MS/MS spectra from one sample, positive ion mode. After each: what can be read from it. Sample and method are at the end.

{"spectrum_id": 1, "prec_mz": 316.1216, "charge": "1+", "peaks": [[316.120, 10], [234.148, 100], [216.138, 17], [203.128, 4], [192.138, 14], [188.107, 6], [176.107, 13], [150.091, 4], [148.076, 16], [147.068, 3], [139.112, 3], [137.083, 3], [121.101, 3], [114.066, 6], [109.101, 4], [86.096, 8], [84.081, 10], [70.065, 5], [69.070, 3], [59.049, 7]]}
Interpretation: Ranked ion formulas (unconfirmed): C14H22NO5S+ (96% of fragment height). Top candidate: [M+H]+ of C14H21NO5S. Assuming C14H22NO5S+: assigned ions: 234.148 C14H20NO2+, 216.138 C14H18NO+, 192.138 C12H18NO+, 188.107 C12H14NO+, 176.107 C11H14NO+, 148.076 C9H10NO+, 86.096 C5H12N+, 84.081 C5H10N+, 70.065 C4H8N+, 59.049 C3H7O+. Eluted at 3.9 min.

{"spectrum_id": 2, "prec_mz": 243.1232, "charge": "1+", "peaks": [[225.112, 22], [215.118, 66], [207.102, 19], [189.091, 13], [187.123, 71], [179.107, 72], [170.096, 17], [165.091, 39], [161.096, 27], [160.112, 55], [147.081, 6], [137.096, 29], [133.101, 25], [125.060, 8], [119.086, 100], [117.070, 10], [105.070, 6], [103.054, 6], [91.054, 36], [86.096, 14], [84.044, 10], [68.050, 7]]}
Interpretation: Neutral losses: H2O to 225.112, 2 H2O to 207.102, 3 H2O to 189.091, CH2O2 + H2O to 179.107. Small ions: 170.096 C12H12N+, 160.112 C11H14N+, 137.096 C9H13O+, 133.101 C10H13+, 125.060 C7H9O2+, 119.086 C9H11+, 105.070 C8H9+, 91.054 C7H7+, 86.096 C5H12N+, 84.044 C4H6NO+, 68.050 C4H6N+. Eluted at 3.9 min.

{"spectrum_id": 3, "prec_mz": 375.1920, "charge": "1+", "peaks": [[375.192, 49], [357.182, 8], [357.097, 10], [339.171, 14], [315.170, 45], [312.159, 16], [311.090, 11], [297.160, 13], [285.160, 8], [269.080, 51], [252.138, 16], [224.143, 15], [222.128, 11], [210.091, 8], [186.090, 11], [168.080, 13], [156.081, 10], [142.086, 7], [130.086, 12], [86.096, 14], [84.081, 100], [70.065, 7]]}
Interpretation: Ion C20H27N2O5+, likely [M+H]+ of C20H26N2O5; structure open. This scan alone may not settle the call. Eluted at 3.9 min.
Assigned peaks: 70.065 = C4H8N+ | 84.081 = C5H10N+ | 86.096 = C5H12N+ | 130.086 = C6H12NO2+ | 142.086 = C7H12NO2+ | 156.081 = C11H10N+ | 168.080 = C12H10N+ | 186.090 = C12H12NO+ (C8H15NO4 lost) | 210.091 = C14H12NO+ (C6H15NO4 lost) | 222.128 = C16H16N+ (C4H11NO5 lost) | 224.143 = C16H18N+ (C4H9NO5 lost) | 252.138 = C17H18NO+ (C3H9NO4 lost) | 285.160 = C17H21N2O2+ (C3H6O3 lost) | 297.160 = C18H21N2O2+ (C2H6O3 lost) | 312.159 = C19H22NO3+ (CH5NO2 lost) | 315.170 = C18H23N2O3+ (C2H4O2 lost) | 339.171 = C20H23N2O3+ (2 H2O lost) | 357.182 = C20H25N2O4+ (H2O lost) | 375.192 = precursor

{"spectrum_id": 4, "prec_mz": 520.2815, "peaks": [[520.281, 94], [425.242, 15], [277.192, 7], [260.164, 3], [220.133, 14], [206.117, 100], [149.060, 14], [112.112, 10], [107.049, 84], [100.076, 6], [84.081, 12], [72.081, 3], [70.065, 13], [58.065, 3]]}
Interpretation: Small ions: 112.112 C7H14N+, 107.049 C7H7O+, 100.076 C5H10NO+, 84.081 C5H10N+, 70.065 C4H8N+. Ranked ion formulas (unconfirmed): C30H38N3O5+ (100% of fragment height). Eluted at 4.0 min.

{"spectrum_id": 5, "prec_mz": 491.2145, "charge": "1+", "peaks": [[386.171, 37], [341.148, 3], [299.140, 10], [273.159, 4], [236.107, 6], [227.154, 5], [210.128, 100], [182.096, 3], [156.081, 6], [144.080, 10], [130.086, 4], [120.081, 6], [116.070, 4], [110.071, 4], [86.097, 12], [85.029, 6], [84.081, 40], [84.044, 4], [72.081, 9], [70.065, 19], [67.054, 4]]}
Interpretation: Tentative composition C23H31N4O8+. This ion alone may not settle the call. Eluted at 4.0 min.
Assigned peaks: 70.065 = C4H8N+ | 72.081 = C4H10N+ | 84.044 = C4H6NO+ | 84.081 = C5H10N+ | 85.029 = C4H5O2+ | 86.097 = C5H12N+ | 110.071 = C5H8N3+ | 120.081 = C8H10N+ | 130.086 = C6H12NO2+ | 144.080 = C10H10N+ | 156.081 = C11H10N+ | 210.128 = C15H16N+ | 227.154 = C15H19N2+ | 236.107 = C16H14NO+ | 299.140 = C17H19N2O3+ (C6H12N2O5 lost) | 386.171 = C20H24N3O5+ (C3H7NO3 lost)

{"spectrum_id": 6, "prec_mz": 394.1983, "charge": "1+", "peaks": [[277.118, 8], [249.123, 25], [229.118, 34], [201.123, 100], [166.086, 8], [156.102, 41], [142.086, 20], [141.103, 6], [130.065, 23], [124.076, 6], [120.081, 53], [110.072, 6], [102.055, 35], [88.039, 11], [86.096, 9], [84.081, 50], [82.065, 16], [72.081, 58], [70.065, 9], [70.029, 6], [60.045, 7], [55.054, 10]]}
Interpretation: Likely Glu-Val-Phe, CC(C)C(NC(=O)C(N)CCC(=O)O)C(=O)NC(Cc1ccccc1)C(=O)O or a close isomer (C19H27N3O6, [M+H]+). Eluted at 4.0 min.
Assigned peaks: 55.054 = C4H7+ | 60.045 = C2H6NO+ | 70.029 = C3H4NO+ | 70.065 = C4H8N+ | 72.081 = C4H10N+ | 82.065 = C5H8N+ | 84.081 = C5H10N+ | 86.096 = C5H12N+ | 88.039 = C3H6NO2+ | 102.055 = C4H8NO2+ | 110.072 = C5H8N3+ | 120.081 = C8H10N+ | 124.076 = C7H10NO+ | 130.065 = C9H8N+ | 141.103 = C7H13N2O+ | 142.086 = C7H12NO2+ | 156.102 = C8H14NO2+ | 166.086 = C9H12NO2+ | 201.123 = C9H17N2O3+ (C10H11NO3 lost) | 229.118 = C10H17N2O4+ (C9H11NO2 lost) | 249.123 = C13H17N2O3+ (C6H11NO3 lost) | 277.118 = C14H17N2O4+ (C5H11NO2 lost)

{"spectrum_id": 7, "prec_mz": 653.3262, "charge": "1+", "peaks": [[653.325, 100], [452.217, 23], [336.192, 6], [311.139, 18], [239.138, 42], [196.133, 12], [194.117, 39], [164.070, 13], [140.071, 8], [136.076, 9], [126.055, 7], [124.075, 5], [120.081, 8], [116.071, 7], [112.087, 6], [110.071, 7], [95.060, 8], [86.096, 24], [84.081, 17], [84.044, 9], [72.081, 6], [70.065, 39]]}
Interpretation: Small ions: 140.071 C7H10NO2+, 136.076 C8H10NO+, 126.055 C6H8NO2+, 124.075 C7H10NO+, 120.081 C8H10N+, 116.071 C5H10NO2+, 112.087 C5H10N3+, 110.071 C5H8N3+, 95.060 C5H7N2+, 86.096 C5H12N+, 84.081 C5H10N+, 84.044 C4H6NO+, 72.081 C4H10N+, 70.065 C4H8N+. Eluted at 4.0 min.

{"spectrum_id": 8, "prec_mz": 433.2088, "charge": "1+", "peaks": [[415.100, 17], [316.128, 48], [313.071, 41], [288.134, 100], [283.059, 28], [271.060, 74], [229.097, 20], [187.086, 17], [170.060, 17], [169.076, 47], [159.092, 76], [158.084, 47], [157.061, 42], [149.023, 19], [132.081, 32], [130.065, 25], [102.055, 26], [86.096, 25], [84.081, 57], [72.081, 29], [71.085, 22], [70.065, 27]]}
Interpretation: Ion C21H29N4O6+, likely [M+H]+ of C21H28N4O6; structure open. Eluted at 4.1 min.
Assigned peaks: 70.065 = C4H8N+ | 71.085 = C5H11+ | 72.081 = C4H10N+ | 84.081 = C5H10N+ | 86.096 = C5H12N+ | 102.055 = C4H8NO2+ | 130.065 = C9H8N+ | 132.081 = C9H10N+ | 149.023 = C8H5O3+ | 157.061 = C6H9N2O3+ | 158.084 = C10H10N2+• | 159.092 = C10H11N2+ | 169.076 = C11H9N2+ | 170.060 = C11H8NO+ | 187.086 = C11H11N2O+ | 229.097 = C13H13N2O2+ | 271.060 = C15H11O5+ (C6H18N4O lost) | 288.134 = C15H18N3O3+ (C6H11NO3 lost) | 316.128 = C16H18N3O4+ (C5H11NO2 lost)
Candidates for C21H28N4O6 [M+H]+, with the chance of each: COC(=O)CC(N)C(=O)NC(Cc1c[nH]c2ccccc12)C(=O)NC(C(=O)O)C(C)C (in silico): 15% | other: 85%

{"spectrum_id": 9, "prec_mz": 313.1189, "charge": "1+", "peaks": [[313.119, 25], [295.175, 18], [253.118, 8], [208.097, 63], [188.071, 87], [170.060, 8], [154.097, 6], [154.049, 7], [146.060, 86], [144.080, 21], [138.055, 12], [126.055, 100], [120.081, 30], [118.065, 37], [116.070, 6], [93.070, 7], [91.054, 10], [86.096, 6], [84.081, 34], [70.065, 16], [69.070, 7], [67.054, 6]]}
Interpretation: Ion C17H17N2O4+, likely [M+H]+ of C17H16N2O4; structure open. This scan alone may not settle the call. Eluted at 4.1 min.
Assigned peaks: 67.054 = C5H7+ | 69.070 = C5H9+ | 70.065 = C4H8N+ | 84.081 = C5H10N+ | 91.054 = C7H7+ | 93.070 = C7H9+ | 116.070 = C5H10NO2+ (C12H7NO2 lost) | 118.065 = C8H8N+ (C9H9NO4 lost) | 120.081 = C8H10N+ (C9H7NO4 lost) | 126.055 = C6H8NO2+ (C11H9NO2 lost) | 138.055 = C7H8NO2+ (C10H9NO2 lost) | 144.080 = C10H10N+ (C7H7NO4 lost) | 146.060 = C9H8NO+ (C8H9NO3 lost) | 154.049 = C7H8NO3+ (C10H9NO lost) | 170.060 = C11H8NO+ (C6H9NO3 lost) | 188.071 = C11H10NO2+ (C6H7NO2 lost) | 208.097 = C11H14NO3+ (C6H3NO lost) | 313.119 = precursor
Candidates for C17H16N2O4 [M+H]+, with the chance of each: Calipyridone C, Cc1cc(O)cc(=O)n1C(Cc1c[nH]c2ccccc12)C(=O)O: 38% | other: 62%

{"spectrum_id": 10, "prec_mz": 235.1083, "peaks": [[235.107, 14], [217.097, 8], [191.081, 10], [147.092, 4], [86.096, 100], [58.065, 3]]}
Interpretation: Tentative composition C12H15N2O3+. This spectrum alone may not be enough to confirm it. Eluted at 4.1 min.

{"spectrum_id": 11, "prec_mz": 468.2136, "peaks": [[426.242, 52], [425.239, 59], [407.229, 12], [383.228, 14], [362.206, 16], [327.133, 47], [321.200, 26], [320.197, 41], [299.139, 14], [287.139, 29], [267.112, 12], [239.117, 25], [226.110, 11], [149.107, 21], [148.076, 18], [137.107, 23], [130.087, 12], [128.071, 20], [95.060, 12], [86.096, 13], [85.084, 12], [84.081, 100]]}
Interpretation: Small ions: 149.107 C9H13N2+, 137.107 C8H13N2+, 130.087 C6H12NO2+, 128.071 C6H10NO2+, 95.060 C5H7N2+, 86.096 C5H12N+, 84.081 C5H10N+. Eluted at 4.1 min.

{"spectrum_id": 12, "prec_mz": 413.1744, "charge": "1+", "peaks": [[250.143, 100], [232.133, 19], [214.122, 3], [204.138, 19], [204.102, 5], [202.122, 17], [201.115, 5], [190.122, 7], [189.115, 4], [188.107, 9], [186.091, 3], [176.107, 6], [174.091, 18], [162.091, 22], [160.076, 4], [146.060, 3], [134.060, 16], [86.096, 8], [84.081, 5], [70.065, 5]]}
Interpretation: Ranked ion formulas (unconfirmed): C19H29N2O6S+ (100% of fragment height); C22H26ClN4O2+ (100% of fragment height). Top candidate: [M+H]+ of C19H28N2O6S. Assuming C19H29N2O6S+: assigned ions: 250.143 C14H20NO3+, 232.133 C14H18NO2+, 204.138 C13H18NO+, 204.102 C12H14NO2+, 202.122 C13H16NO+, 190.122 C12H16NO+, 188.107 C12H14NO+, 176.107 C11H14NO+, 174.091 C11H12NO+, 162.091 C10H12NO+, 134.060 C8H8NO+, 86.096 C5H12N+, 84.081 C5H10N+, 70.065 C4H8N+. Eluted at 4.1 min.

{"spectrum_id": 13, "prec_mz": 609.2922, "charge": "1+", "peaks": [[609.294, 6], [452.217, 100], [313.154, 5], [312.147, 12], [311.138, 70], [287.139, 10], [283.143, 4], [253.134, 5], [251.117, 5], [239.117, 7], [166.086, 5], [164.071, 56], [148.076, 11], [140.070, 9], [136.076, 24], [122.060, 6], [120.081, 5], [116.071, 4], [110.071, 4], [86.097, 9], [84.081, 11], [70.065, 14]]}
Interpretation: Small ions: 140.070 C7H10NO2+, 136.076 C8H10NO+, 122.060 C7H8NO+, 120.081 C8H10N+, 86.097 C5H12N+, 84.081 C5H10N+, 70.065 C4H8N+. Eluted at 4.1 min.

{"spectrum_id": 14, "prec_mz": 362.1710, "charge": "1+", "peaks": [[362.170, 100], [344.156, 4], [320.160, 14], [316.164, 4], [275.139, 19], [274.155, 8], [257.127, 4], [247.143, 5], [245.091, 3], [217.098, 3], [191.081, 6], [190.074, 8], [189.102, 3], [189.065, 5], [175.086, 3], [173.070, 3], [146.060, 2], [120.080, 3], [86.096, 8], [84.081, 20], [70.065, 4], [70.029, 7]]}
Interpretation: Tentative composition C18H24N3O5+. Eluted at 4.1 min.
Assigned peaks: 70.029 = C3H4NO+ | 70.065 = C4H8N+ | 84.081 = C5H10N+ | 86.096 = C5H12N+ | 120.080 = C8H10N+ | 146.060 = C9H8NO+ | 173.070 = C10H9N2O+ (C8H15NO4 lost) | 175.086 = C10H11N2O+ (C8H13NO4 lost) | 189.065 = C10H9N2O2+ (C8H15NO3 lost) | 189.102 = C11H13N2O+ (C7H11NO4 lost) | 190.074 = C10H10N2O2+• | 191.081 = C10H11N2O2+ (C8H13NO3 lost) | 217.098 = C12H13N2O2+ (C6H11NO3 lost) | 245.091 = C13H13N2O3+ (C5H11NO2 lost) | 247.143 = C14H19N2O2+ (C4H5NO3 lost) | 257.127 = C15H17N2O2+ (C3H7NO3 lost) | 274.155 = C15H20N3O2+ (C3H4O3 lost) | 275.139 = C15H19N2O3+ (C3H5NO2 lost) | 320.160 = C16H22N3O4+ (C2H2O lost) | 362.170 = precursor

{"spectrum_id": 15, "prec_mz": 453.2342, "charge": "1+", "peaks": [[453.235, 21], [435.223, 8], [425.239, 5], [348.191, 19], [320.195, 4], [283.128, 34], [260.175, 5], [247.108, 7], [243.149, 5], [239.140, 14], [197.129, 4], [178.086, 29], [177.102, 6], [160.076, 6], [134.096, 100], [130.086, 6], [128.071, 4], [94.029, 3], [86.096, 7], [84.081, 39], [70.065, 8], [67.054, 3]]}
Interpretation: Tentative composition C21H33N4O7+. Eluted at 4.1 min.
Assigned peaks: 70.065 = C4H8N+ | 84.081 = C5H10N+ | 86.096 = C5H12N+ | 130.086 = C6H12NO2+ | 134.096 = C9H12N+ | 160.076 = C10H10NO+ | 177.102 = C10H13N2O+ | 178.086 = C10H12NO2+ | 239.140 = C12H19N2O3+ | 243.149 = C15H19N2O+ | 247.108 = C13H15N2O3+ | 260.175 = C15H22N3O+ (C6H11NO6 lost) | 283.128 = C13H19N2O5+ (C8H14N2O2 lost) | 348.191 = C18H26N3O4+ (C3H7NO3 lost) | 425.239 = C20H33N4O6+ (CO lost) | 435.223 = C21H31N4O6+ (H2O lost) | 453.235 = precursor

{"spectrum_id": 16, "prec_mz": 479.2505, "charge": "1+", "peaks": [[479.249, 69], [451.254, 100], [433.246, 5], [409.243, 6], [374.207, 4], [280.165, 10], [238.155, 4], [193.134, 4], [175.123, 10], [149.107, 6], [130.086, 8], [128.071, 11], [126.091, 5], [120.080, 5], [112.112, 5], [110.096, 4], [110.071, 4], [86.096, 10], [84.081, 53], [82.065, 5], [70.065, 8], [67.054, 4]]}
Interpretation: Tentative composition C23H35N4O7+. This spectrum alone may not be enough to confirm it. Eluted at 4.1 min.
Assigned peaks: 67.054 = C5H7+ | 70.065 = C4H8N+ | 82.065 = C5H8N+ | 84.081 = C5H10N+ | 86.096 = C5H12N+ | 110.071 = C5H8N3+ | 112.112 = C7H14N+ | 120.080 = C8H10N+ | 126.091 = C7H12NO+ | 128.071 = C6H10NO2+ | 130.086 = C6H12NO2+ | 149.107 = C9H13N2+ | 175.123 = C11H15N2+ | 193.134 = C11H17N2O+ | 280.165 = C14H22N3O3+ (C9H13NO4 lost) | 374.207 = C20H28N3O4+ (C3H7NO3 lost) | 409.243 = C20H33N4O5+ (C3H2O2 lost) | 433.246 = C22H33N4O5+ (CH2O2 lost) | 451.254 = C22H35N4O6+ (CO lost) | 479.249 = precursor

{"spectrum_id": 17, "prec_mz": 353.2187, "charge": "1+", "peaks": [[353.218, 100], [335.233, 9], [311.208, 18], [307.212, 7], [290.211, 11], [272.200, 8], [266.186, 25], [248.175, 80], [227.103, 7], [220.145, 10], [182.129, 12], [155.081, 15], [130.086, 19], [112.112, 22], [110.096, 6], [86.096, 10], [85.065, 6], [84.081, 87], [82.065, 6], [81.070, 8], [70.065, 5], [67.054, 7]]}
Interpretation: Tentative composition C17H29N4O4+. Eluted at 4.1 min.
Assigned peaks: 67.054 = C5H7+ | 70.065 = C4H8N+ | 81.070 = C6H9+ | 82.065 = C5H8N+ | 84.081 = C5H10N+ | 85.065 = C5H9O+ | 86.096 = C5H12N+ | 110.096 = C7H12N+ | 112.112 = C7H14N+ | 130.086 = C6H12NO2+ | 155.081 = C7H11N2O2+ (C10H18N2O2 lost) | 182.129 = C9H16N3O+ (C8H13NO3 lost) | 220.145 = C12H18N3O+ (C5H11NO3 lost) | 227.103 = C10H15N2O4+ (C7H14N2 lost) | 248.175 = C14H22N3O+ (C3H7NO3 lost) | 266.186 = C14H24N3O2+ (C3H5NO2 lost) | 290.211 = C16H26N4O+• | 307.212 = C16H27N4O2+ (CH2O2 lost) | 311.208 = C15H27N4O3+ (C2H2O lost) | 353.218 = precursor

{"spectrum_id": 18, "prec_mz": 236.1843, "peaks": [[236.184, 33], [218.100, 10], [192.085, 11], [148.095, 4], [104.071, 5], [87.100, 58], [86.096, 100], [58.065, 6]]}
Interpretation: Ion C14H23N2O+, likely [M+H]+ of C14H22N2O; structure open. What was isolated is the M+1 isotope of that ion. Eluted at 4.2 min.

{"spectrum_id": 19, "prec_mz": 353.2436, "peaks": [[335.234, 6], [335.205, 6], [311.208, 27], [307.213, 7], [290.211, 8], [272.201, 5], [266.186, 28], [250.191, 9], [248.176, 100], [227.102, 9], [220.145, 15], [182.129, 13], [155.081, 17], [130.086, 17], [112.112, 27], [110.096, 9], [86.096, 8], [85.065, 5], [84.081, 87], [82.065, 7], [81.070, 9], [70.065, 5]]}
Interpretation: Small ions: 155.081 C7H11N2O2+, 130.086 C6H12NO2+, 112.112 C7H14N+, 110.096 C7H12N+, 86.096 C5H12N+, 85.065 C5H9O+, 84.081 C5H10N+, 82.065 C5H8N+, 81.070 C6H9+, 70.065 C4H8N+. Eluted at 4.2 min.

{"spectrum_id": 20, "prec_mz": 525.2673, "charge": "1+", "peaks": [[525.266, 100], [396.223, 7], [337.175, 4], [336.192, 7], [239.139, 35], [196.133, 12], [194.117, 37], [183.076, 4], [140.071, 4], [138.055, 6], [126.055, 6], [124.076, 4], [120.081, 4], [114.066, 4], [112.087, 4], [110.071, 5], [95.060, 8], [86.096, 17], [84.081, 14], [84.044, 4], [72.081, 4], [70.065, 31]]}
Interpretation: Small ions: 140.071 C7H10NO2+, 138.055 C7H8NO2+, 126.055 C6H8NO2+, 124.076 C7H10NO+, 120.081 C8H10N+, 114.066 C4H8N3O+, 112.087 C5H10N3+, 110.071 C5H8N3+, 95.060 C5H7N2+, 86.096 C5H12N+, 84.081 C5H10N+, 84.044 C4H6NO+, 72.081 C4H10N+, 70.065 C4H8N+. Ranked ion formulas (unconfirmed): C23H37N6O8+ (100% of fragment height). Eluted at 4.2 min.

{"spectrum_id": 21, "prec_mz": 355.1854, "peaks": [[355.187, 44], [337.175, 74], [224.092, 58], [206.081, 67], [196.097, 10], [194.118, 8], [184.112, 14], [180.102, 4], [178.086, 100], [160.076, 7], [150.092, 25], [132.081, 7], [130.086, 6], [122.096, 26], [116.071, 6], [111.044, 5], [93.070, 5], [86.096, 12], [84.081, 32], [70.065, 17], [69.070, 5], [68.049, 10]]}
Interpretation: Ion C17H27N2O6+, likely [M+H]+ of C17H26N2O6; structure open. Class: Carboxylic acids and derivatives. Eluted at 4.2 min.
Assigned peaks: 68.049 = C4H6N+ | 69.070 = C5H9+ | 70.065 = C4H8N+ | 84.081 = C5H10N+ | 86.096 = C5H12N+ | 93.070 = C7H9+ | 111.044 = C6H7O2+ | 116.071 = C5H10NO2+ | 122.096 = C8H12N+ | 130.086 = C6H12NO2+ | 132.081 = C9H10N+ | 150.092 = C9H12NO+ | 160.076 = C10H10NO+ (C7H17NO5 lost) | 178.086 = C10H12NO2+ (C7H15NO4 lost) | 180.102 = C10H14NO2+ (C7H13NO4 lost) | 184.112 = C13H14N+ (C4H13NO6 lost) | 194.118 = C11H16NO2+ (C6H11NO4 lost) | 196.097 = C10H14NO3+ (C7H13NO3 lost) | 206.081 = C11H12NO3+ (C6H15NO3 lost) | 224.092 = C11H14NO4+ (C6H13NO2 lost) | 337.175 = C17H25N2O5+ (H2O lost) | 355.187 = precursor

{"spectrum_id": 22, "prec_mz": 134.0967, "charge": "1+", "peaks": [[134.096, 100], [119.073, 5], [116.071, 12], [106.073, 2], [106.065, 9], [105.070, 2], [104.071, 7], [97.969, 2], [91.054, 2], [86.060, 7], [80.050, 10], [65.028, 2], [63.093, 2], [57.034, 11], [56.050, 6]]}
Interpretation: Ion formula C9H12N+; adduct and structure open. Possibly formed in the source. Eluted at 4.2 min.

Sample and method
Organism or sample type: Mus musculus
MS platform: Q Exactive
Run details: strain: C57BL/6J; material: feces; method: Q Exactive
Data set: Hyperglycemic Gut Antibiotic Resilience
MassIVE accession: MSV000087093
